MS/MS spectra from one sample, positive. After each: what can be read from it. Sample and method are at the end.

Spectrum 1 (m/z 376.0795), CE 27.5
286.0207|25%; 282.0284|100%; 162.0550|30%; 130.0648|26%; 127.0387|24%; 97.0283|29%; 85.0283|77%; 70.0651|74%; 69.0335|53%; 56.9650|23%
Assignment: By mass alone: 130.0648 C9H8N+, 127.0387 C6H7O3+, 97.0283 C5H5O2+, 85.0283 C4H5O2+, 70.0651 C4H8N+, 69.0335 C4H5O+. Often a marker: 130.0648 (indole methylene), 70.0651 (proline immonium); isomers are possible. No confident formula. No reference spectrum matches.

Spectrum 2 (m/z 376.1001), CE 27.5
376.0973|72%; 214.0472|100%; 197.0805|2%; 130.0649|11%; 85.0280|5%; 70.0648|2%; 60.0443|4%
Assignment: Losses from the precursor: C6H10O5 to 214.0472. By mass alone: 130.0649 C9H8N+, 85.0280 C4H5O2+. No confident formula. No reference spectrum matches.

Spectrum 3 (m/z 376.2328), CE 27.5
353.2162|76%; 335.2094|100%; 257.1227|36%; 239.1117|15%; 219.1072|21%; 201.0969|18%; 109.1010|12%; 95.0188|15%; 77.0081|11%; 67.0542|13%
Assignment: By mass alone: 109.1010 C8H13+, 67.0542 C5H7+. No confident formula. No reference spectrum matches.

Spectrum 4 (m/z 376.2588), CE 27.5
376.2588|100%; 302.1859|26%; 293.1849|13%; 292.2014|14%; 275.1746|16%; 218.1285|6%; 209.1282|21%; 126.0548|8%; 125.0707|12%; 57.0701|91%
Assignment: [M+H]+ of C21H33N3O3, probably CC(C)(C)C(=O)Nc1cc(NC(=O)C(C)(C)C)cc(NC(=O)C(C)(C)C)c1.
Structure candidates for C21H33N3O3 [M+H]+, most likely first: CC(C)(C)C(=O)Nc1cc(NC(=O)C(C)(C)C)cc(NC(=O)C(C)(C)C)c1 (75%) | none of these (25%)

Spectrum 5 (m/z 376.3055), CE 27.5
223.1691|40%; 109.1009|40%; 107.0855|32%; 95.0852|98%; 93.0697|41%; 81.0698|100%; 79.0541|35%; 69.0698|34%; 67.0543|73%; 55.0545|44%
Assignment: Ion C20H42NO5+, likely [M+NH4]+ of C20H38O5; structure open.

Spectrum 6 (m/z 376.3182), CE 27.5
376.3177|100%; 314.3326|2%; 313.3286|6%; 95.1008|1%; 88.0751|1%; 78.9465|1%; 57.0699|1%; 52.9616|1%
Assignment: By mass alone: 88.0751 C4H10NO+, 57.0699 C4H9+. No confident formula. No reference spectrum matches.

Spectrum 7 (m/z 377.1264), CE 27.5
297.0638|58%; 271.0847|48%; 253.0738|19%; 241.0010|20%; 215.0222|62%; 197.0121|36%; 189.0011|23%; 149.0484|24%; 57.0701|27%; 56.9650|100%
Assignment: By mass alone: 57.0701 C4H9+. No confident formula. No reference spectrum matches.

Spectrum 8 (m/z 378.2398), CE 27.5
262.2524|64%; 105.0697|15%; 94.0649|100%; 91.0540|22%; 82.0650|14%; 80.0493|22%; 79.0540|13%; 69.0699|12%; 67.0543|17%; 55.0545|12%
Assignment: Main product ions: 105.0697 C8H9+, 94.0649 C6H8N+, 91.0540 C7H7+, 82.0650 C5H8N+, 80.0493 C5H6N+, 67.0543 C5H7+. Ion C18H37NO5P+, likely [M+H]+ of C18H36NO5P; structure open.

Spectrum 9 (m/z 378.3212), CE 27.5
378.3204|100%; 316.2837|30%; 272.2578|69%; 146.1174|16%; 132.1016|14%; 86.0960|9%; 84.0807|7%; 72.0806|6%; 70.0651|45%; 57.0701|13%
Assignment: Formula candidates: C20H44NO5+ (score 0.84, explains 93%). If C20H44NO5+: peaks explained: 316.2837 C18H38NO3+, 272.2578 C16H34NO2+, 57.0701 C4H9+. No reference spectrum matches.

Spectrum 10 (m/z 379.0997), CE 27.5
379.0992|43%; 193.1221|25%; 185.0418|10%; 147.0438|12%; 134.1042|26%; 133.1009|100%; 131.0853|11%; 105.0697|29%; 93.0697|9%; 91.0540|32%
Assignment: By mass alone: 133.1009 C10H13+, 131.0853 C10H11+, 105.0697 C8H9+, 93.0697 C7H9+, 91.0540 C7H7+. Often a marker: 91.0540 (benzyl or tropylium); isomers are possible. Formula candidates: C14H23N2O6S2+ (score 0.14, explains 100%). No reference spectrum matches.

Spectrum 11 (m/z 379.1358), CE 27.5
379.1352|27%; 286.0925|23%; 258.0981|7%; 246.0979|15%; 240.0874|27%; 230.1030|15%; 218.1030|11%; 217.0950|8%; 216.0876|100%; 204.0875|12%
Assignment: Ion C15H19N6O6+, likely [M+H]+ of C15H18N6O6; structure open.
Structure candidates for C15H18N6O6 [M+H]+, most likely first: COC(=O)NC(C(=O)O)C(O)Cc1c(C)nc2n(C)c3nc[nH]c3c(=O)n12 (in silico) (22%) | none of these (78%)

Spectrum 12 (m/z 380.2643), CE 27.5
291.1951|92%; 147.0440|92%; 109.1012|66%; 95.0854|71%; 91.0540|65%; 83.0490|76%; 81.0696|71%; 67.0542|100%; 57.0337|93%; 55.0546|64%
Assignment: Tentative composition C18H38NO7+.

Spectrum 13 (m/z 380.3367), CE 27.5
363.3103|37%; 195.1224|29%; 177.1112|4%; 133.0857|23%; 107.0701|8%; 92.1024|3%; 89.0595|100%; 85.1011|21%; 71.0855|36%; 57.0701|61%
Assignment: Losses from the precursor: NH3 to 363.3103. [M+NH4]+ of C20H42O5; probably 3,6,9,12-Tetraoxatetracosan-1-ol, CCCCCCCCCCCCOCCOCCOCCOCCO or a near isomer.
Structure candidates for C20H42O5 [M+NH4]+, most likely first: 3,6,9,12-Tetraoxatetracosan-1-ol, CCCCCCCCCCCCOCCOCCOCCOCCO (79%) | 2-[2-[2-[2-(5-methylundecoxy)ethoxy]ethoxy]ethoxy]ethanol, CCCCCCC(C)CCCCOCCOCCOCCOCCO (5%) | none of these (16%)

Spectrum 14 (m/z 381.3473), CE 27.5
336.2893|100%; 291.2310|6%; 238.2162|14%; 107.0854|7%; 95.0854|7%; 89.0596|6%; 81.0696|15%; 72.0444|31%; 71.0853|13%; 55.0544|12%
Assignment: Losses from the precursor: C2H7N to 336.2893. By mass alone: 107.0854 C8H11+, 95.0854 C7H11+, 89.0596 C4H9O2+, 81.0696 C6H9+, 72.0444 C3H6NO+, 71.0853 C5H11+, 55.0544 C4H7+. Formula candidates: C23H45N2O2+ (score 0.72, explains 92%). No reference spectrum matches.

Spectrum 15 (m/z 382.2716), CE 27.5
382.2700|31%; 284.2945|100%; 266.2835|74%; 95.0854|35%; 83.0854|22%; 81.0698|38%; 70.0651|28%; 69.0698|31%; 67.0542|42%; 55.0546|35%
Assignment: Losses from the precursor: H3PO4 to 284.2945. Probably SPBP 18:0;O2, C18H40NO5P, as [M+H]+.

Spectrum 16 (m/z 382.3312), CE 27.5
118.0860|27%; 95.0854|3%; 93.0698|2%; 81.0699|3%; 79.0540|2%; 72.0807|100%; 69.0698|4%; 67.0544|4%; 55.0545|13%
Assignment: Fragment formulas: 118.0860 C5H12NO2+, 72.0807 C4H10N+, 69.0698 C5H9+, 55.0545 C4H7+. A weak lead: FA 18:1 amide of valine, C23H43NO3, [M+H]+.

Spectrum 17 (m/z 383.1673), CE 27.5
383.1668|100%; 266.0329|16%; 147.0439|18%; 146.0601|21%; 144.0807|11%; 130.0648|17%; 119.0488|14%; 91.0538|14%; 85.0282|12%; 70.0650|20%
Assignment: By mass alone: 144.0807 C10H10N+, 130.0648 C9H8N+, 91.0538 C7H7+, 85.0282 C4H5O2+, 70.0650 C4H8N+. Often a marker: 130.0648 (indole methylene), 91.0538 (benzyl or tropylium), 70.0650 (proline immonium); isomers are possible. No confident formula. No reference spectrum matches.

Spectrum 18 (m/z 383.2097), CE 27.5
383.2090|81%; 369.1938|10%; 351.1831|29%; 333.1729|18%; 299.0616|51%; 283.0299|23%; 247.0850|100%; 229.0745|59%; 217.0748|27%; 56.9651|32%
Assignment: Losses from the precursor: CH4O to 351.1831. No confident formula. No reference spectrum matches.

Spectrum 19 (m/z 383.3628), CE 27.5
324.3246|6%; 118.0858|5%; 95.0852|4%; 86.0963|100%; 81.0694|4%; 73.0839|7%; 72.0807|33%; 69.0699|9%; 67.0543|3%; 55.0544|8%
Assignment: Assigned ions: 324.3246 C21H42NO+, 118.0858 C5H12NO2+, 86.0963 C5H12N+, 72.0807 C4H10N+, 69.0699 C5H9+, 55.0544 C4H7+. Ion C23H47N2O2+, likely [M+H]+ of C23H46N2O2; structure open.

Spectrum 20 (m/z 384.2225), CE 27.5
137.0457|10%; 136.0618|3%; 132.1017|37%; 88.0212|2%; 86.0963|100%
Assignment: By mass alone: 137.0457 C5H5N4O+, 132.1017 C6H14NO2+, 86.0963 C5H12N+. Often a marker: 86.0963 (leucine or isoleucine immonium); isomers are possible. Formula candidates: C16H34NO9+ (score 0.42, explains 69%). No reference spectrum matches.

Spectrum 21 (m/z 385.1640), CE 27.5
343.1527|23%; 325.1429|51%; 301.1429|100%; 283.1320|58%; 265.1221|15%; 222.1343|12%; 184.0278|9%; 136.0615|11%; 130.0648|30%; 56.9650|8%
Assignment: Losses from the precursor: C2H2O to 343.1527, C2H4O2 to 325.1429. Ion C22H25O6+, likely [M+H]+ of C22H24O6; structure open.

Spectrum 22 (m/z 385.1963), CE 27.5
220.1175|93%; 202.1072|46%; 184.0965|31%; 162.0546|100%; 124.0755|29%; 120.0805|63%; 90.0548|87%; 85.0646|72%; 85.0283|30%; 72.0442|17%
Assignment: Fragments: 220.1175 C9H18NO5+, 162.0546 C9H8NO2+, 90.0548 C3H8NO2+. Tentative composition C18H29N2O7+.

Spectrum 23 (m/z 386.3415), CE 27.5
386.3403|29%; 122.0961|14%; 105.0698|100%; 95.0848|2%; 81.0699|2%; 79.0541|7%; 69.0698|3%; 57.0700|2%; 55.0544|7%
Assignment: Fragments: 122.0961 C8H12N+, 105.0698 C8H9+, 79.0541 C6H7+, 55.0544 C4H7+. A weak lead: FA 18:1 amide of phenethylamine, C26H43NO, [M+H]+.

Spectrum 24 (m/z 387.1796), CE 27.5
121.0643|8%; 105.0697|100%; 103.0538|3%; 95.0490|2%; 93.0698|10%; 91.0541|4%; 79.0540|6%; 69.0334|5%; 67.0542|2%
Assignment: Main product ions: 105.0697 C8H9+, 93.0698 C7H9+. Tentatively Cc1ccc(C2OC3COC(c4ccc(C)cc4)OC3C(C(O)CO)O2)cc1 (C22H26O6, [M+H]+).
Structure candidates for C22H26O6 [M+H]+, most likely first: Cc1ccc(C2OC3COC(c4ccc(C)cc4)OC3C(C(O)CO)O2)cc1 (64%) | Cc1ccccc1C1OC2COC(c3ccccc3C)OC2C(C(O)CO)O1 (3%) | none of these (33%)

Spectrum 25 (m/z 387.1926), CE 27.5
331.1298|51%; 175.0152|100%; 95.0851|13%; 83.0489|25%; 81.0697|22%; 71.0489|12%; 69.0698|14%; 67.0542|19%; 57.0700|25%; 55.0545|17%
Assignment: Losses from the precursor: C4H8 to 331.1298. Tentative composition C21H27N2O5+.

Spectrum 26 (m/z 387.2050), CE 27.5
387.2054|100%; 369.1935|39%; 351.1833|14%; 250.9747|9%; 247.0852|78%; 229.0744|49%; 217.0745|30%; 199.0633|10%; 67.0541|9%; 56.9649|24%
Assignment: Losses from the precursor: H2O to 369.1935, 2 H2O to 351.1833. By mass alone: 67.0541 C5H7+. No confident formula. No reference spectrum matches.

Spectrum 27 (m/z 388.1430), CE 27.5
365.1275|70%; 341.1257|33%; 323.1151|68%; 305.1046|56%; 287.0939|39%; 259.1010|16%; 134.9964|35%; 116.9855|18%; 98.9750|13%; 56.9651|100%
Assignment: Losses from the precursor: C5H7NO3 to 259.1010. No confident formula. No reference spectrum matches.

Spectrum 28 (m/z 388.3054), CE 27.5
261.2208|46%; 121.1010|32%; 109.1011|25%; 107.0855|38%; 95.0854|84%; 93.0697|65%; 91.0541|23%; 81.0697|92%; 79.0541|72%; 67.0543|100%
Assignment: Main product ions: 261.2208 C18H29O+, 95.0854 C7H11+, 93.0697 C7H9+, 81.0697 C6H9+, 79.0541 C6H7+, 67.0543 C5H7+. Ion C21H42NO5+, likely [M+NH4]+ of C21H38O5; structure open.

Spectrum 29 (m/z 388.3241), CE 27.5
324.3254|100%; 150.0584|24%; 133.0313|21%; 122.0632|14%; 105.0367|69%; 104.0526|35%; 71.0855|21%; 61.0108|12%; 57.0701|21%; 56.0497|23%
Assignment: By mass alone: 71.0855 C5H11+, 57.0701 C4H9+, 56.0497 C3H6N+. Formula candidates: C22H46NO2S+ (score 0.33, explains 97%). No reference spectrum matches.

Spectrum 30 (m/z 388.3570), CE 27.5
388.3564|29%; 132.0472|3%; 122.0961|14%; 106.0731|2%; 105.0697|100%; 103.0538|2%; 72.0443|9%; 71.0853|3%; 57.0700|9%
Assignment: Main product ions: 122.0961 C8H12N+, 105.0697 C8H9+, 57.0700 C4H9+. [M+H]+ of C26H45NO; a weak lead is N-(2-phenylethyl)octadecanamide, CCCCCCCCCCCCCCCCCC(=O)NCCc1ccccc1 or something close to it. The candidate was generated in silico.
Structure candidates for C26H45NO [M+H]+, most likely first: N-(2-phenylethyl)octadecanamide, CCCCCCCCCCCCCCCCCC(=O)NCCc1ccccc1 (in silico) (66%) | none of these (34%)

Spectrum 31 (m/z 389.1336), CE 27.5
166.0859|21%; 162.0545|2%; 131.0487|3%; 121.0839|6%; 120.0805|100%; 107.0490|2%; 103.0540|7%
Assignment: By mass alone: 120.0805 C8H10N+, 103.0540 C8H7+. Often a marker: 120.0805 (phenylalanine immonium); isomers are possible. No confident formula. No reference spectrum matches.

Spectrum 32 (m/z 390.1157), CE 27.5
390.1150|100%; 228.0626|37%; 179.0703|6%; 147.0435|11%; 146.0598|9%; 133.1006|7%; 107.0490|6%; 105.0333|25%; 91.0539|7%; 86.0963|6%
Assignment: Losses from the precursor: C6H10O5 to 228.0626. By mass alone: 133.1006 C10H13+, 107.0490 C7H7O+, 91.0539 C7H7+, 86.0963 C5H12N+. Often a marker: 91.0539 (benzyl or tropylium), 86.0963 (leucine or isoleucine immonium); isomers are possible. Formula candidates: C17H21NNaO8+ (score 0.28, explains 90%). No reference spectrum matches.

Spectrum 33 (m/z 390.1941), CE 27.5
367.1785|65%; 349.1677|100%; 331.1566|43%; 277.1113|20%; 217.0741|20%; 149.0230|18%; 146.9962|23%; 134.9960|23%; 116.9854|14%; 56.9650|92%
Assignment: No confident formula. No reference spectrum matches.

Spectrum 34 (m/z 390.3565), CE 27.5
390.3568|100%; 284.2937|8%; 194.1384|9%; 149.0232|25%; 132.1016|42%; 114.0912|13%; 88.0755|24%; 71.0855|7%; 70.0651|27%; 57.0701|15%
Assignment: By mass alone: 132.1016 C6H14NO2+, 114.0912 C6H12NO+, 88.0755 C4H10NO+, 71.0855 C5H11+, 70.0651 C4H8N+, 57.0701 C4H9+. Often a marker: 70.0651 (proline immonium); isomers are possible. No confident formula. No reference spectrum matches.

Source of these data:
Study organism: Zea mays
Acquired on: Q Exactive
Dataset: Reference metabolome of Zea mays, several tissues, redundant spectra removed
